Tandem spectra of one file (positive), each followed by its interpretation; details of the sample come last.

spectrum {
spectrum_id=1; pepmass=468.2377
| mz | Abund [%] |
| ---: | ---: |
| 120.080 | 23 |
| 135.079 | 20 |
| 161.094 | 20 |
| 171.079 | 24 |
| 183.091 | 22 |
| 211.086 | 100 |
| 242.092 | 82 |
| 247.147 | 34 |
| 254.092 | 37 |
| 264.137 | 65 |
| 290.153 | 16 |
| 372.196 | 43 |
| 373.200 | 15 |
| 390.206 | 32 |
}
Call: By mass alone: 120.080 C8H10N+. Formula: undetermined. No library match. RT = 3.8 min

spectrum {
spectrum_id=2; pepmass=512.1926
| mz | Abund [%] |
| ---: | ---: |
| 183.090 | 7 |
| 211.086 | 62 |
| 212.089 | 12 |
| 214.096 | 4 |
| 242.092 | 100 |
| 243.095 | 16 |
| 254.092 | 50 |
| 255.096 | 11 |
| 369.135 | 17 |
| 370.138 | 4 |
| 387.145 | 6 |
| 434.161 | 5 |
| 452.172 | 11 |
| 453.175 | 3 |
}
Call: C28H26N5O5+; most likely C28H25N5O5 as [M+H]+. No structure assigned. Class: Diazanaphthalenes. Confidence 0.77. RT = 3.7 min.
Ranked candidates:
CC(=O)OC1(CC2C(=O)N(C)C(C)(O)c3nc4ccccc4c(=O)n32)c2ccccc2N2C(=O)C3(CC3)NC21 as [M+H-H2O]+ (in silico) 0.07
Fumiquinazoline P, C=C1c2nc3ccccc3c(=O)n2C(CC2(O)c3ccccc3N3C(=O)C4(CC4)N(C(C)=O)C32)C(=O)N1C as [M+H]+ 0.05
Fumiquinazoline N, CC(=O)N1C2N(C(=O)C13CC3)c1ccccc1C2(O)CC1C(=O)N(C)C(C)(O)c2nc3ccccc3c(=O)n21 as [M+H-H2O]+ 0.04
none of these 0.84
Peak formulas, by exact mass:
452.172 C26H22N5O3+ (loss of C2H4O2)
434.161 C26H20N5O2+ (loss of C2H6O3)
254.092 C14H12N3O2+
242.092 C13H12N3O2+
214.096 C12H12N3O+
211.086 C13H11N2O+
183.090 C12H11N2+

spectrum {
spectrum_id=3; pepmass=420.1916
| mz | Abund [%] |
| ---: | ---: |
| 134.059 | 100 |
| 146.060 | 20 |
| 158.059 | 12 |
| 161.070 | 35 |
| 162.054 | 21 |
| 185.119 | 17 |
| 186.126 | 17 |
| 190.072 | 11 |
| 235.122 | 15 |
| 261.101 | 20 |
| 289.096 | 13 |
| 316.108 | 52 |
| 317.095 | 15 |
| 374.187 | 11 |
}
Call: Best ion formula, uncertain: C24H26N3O4+. Confidence 0.59. RT = 3.8 min.
Ranked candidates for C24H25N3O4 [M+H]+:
C=CC(C)(C)C1(CC2NC(=O)c3ccccc3N(C)C2=O)C(=O)N(O)c2ccccc21 0.21
none of these 0.79
Peak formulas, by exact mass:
374.187 C23H24N3O2+ (loss of CH2O2)
289.096 C18H13N2O2+
261.101 C17H13N2O+
235.122 C16H15N2+
190.072 C10H10N2O2+•
186.126 C13H16N+
185.119 C13H15N+•
162.054 C9H8NO2+
161.070 C9H9N2O+
158.059 C10H8NO+
146.060 C9H8NO+
134.059 C8H8NO+

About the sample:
Organism or sample type: Aspergillus terreus
MS platform: impact HD
Preparation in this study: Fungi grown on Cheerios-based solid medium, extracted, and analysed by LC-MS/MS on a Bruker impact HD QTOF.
This injection: medium: Cheerios-based medium; material: fungal culture extract
Data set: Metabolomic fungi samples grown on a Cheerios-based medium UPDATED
